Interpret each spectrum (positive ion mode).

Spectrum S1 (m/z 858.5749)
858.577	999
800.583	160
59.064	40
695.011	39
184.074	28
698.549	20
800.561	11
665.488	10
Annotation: Best ion formula, uncertain: C46H83NO11P+. The selected precursor is its M+2 isotope peak. (p = 0.52). Eluted at 5.1 min.

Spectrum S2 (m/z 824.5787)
824.575	999	C46H83NO9P+ precursor
184.073	104	C5H15NO4P+
764.582	25
641.571	19	C39H77O6+
599.501	18	C39H67O4+
765.511	16	C43H74O9P+ (loss of C3H9N)
764.505	12
821.951	10
496.333	9
764.469	9
739.565	9	C43H80O7P+ (loss of C3H3NO2)
437.351	7
641.507	6	C41H70O3P+
Annotation: Likely formula C46H82NO9P ([M+H]+, ion C46H83NO9P+). Likely class: Glycerophospholipids. (p = 0.73). Eluted at 5.6 min.

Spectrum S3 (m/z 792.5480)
792.559	999	C45H79NO8P+ precursor
603.535	276	C39H71O4+
184.073	141	C5H15NO4P+
734.557	120
370.358	106
369.352	86	C27H45+
609.485	55
651.525	35
405.395	34
371.355	34	C26H45N+•
733.482	32	C42H70O8P+ (loss of C3H9N)
733.556	24	C44H78O6P+ (loss of CHNO2)
406.396	23
404.388	21	C27H50NO+
772.568	20
775.558	19
756.549	18
651.551	17
734.599	16
185.076	15
782.560	14
774.546	14	C45H77NO7P+ (loss of H2O)
587.492	14
478.331	11
790.038	11
783.586	10
775.505	10
751.549	10
733.460	10
733.538	10
705.610	10
732.547	8
784.594	8
757.597	8
755.554	8
705.564	8
Annotation: Best ion formula, uncertain: C45H79NO8P+. This scan alone may not settle the call. (p = 0.66). Eluted at 6.1 min.

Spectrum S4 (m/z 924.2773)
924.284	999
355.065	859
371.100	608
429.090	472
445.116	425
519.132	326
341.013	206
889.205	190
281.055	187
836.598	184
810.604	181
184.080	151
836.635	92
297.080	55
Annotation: Reads as siloxane background ion. (p = 0.95). Eluted at 6.8 min.

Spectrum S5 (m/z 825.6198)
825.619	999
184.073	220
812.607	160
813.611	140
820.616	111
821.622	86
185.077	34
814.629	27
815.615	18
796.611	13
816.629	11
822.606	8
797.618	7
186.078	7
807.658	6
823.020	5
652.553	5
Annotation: Best ion formula, uncertain: C47H87NO8P+. The selected precursor is its M+1 isotope peak. Eluted at 7.1 min.

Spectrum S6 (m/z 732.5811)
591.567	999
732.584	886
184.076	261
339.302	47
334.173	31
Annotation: Best ion formula, uncertain: C41H81NO7P+. The selected precursor is its M+2 isotope peak. (p = 0.51). Eluted at 7.8 min.

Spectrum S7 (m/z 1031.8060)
1014.786	999	C61H109NO8P+ (loss of NH3)
306.279	519	C20H36NO+
611.542	279
391.283	197
1031.813	179	C61H112N2O8P+ precursor
308.296	175	C20H38NO+
641.588	153
606.564	148	C42H72NO+
746.517	132	C43H73NO7P+
392.286	116
640.587	104	C39H78NO5+
330.282	90	C22H36NO+
605.555	85
609.516	82
341.309	57
971.722	54
587.542	52
282.278	43	C18H36NO+
604.604	42	C40H78NO2+
748.533	30
310.304	30
607.497	28
635.530	27
339.301	26
971.621	25
622.609	23
342.309	20
Annotation: Best ion formula, uncertain: C61H112N2O8P+. (p = 0.60). Eluted at 8.5 min.

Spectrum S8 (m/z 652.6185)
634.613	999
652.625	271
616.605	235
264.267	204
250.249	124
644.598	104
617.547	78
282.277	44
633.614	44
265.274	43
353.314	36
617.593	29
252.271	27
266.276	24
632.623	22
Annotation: Tentative formulas, best first: C41H82NO4+ (score 0.37, explains 46%). Losses from the precursor: H2O to 634.613. Eluted at 8.5 min.

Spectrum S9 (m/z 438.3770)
239.149	999	C10H23O6+
421.353	615	C23H49O6+ (loss of NH3)
133.082	484
438.378	376	C23H52NO6+ precursor
149.022	146
89.060	57
Annotation: Best ion formula, uncertain: C23H52NO6+. (p = 0.64). Eluted at 8.7 min.
Ranked candidates for C23H48O6 [M+NH4]+: 2-[2-[2-[2-(2-tridecoxyethoxy)ethoxy]ethoxy]ethoxy]ethanol, CCCCCCCCCCCCCOCCOCCOCCOCCOCCO: 12% | CC(C)CC(C)CCCC(C)CCOCCOCCOCCOCCOCCO: 4% | none of these: 84%

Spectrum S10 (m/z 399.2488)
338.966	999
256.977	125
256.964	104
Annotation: Best ion formula, uncertain: C18H40O7P+. This scan alone may not settle the call. Some main peaks are unassigned, so the spectrum may be mixed. Eluted at 9.4 min.

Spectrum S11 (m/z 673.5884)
369.353	999	C27H45+
560.066	168
305.255	124
147.115	64
287.269	60
57.073	40
Annotation: Probably CE 20:4, C47H76O2, as [M+H]+. (p = 0.81). Eluted at 9.5 min.

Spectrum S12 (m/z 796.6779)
620.517	999	C42H68O3+•
707.617	305	C51H79O+ (loss of H11NO4)
184.074	151	C9H12O4+•
736.483	120
102.127	99	C6H16N+
197.080	79	C10H13O4+
745.504	60
737.444	40
425.330	38
620.558	37
619.529	37
523.460	34
764.639	31
198.081	28
88.110	28
133.108	21
794.047	21
763.521	20
Annotation: Best ion formula, uncertain: C51H90NO5+. This ion alone may not settle the call. (p = 0.76). Eluted at 9.5 min.

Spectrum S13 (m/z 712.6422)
712.641	999	C43H86NO6+ precursor
439.375	608
495.438	319	C31H59O4+
467.408	203	C29H55O4+
551.494	182
523.472	123	C33H63O4+
411.349	82	C25H47O4+
635.526	79
579.536	31	C37H71O4+
634.522	29
579.466	28
633.513	25
397.383	17
183.174	15
Annotation: The ion is C43H86NO6+. (p = 1.00). Eluted at 9.5 min.

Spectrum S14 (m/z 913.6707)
913.663	999	C57H94KO6+ precursor
602.517	170	C41H71K+•
601.518	120	C39H69O4+
600.507	89	C41H69K+•
88.113	63
896.731	38
812.616	34
599.512	31
896.766	26
598.482	19
878.710	18
600.548	18	C40H72O3+•
614.458	10
615.479	8
518.437	7
89.115	6
616.514	5
599.493	5
Annotation: Best ion formula, uncertain: C57H94KO6+. Eluted at 9.8 min.

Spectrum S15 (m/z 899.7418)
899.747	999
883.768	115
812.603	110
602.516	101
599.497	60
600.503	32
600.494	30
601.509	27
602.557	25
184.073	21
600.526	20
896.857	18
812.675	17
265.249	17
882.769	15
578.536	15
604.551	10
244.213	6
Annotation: The ion is C55H104KO6+. This ion alone may not settle the call. Eluted at 10.9 min.

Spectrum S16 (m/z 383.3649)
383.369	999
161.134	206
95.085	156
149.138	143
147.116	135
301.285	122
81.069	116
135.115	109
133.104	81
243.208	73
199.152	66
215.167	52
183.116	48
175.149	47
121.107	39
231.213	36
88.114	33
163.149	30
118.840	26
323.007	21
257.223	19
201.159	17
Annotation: Best ion formula, uncertain: C28H47+. Eluted at 10.9 min.

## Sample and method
Species: Homo sapiens
Study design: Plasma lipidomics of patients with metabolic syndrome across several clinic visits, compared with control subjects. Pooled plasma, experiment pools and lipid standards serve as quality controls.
Run details: clinical group: metabolic syndrome; time: visit 4; material: plasma
Title: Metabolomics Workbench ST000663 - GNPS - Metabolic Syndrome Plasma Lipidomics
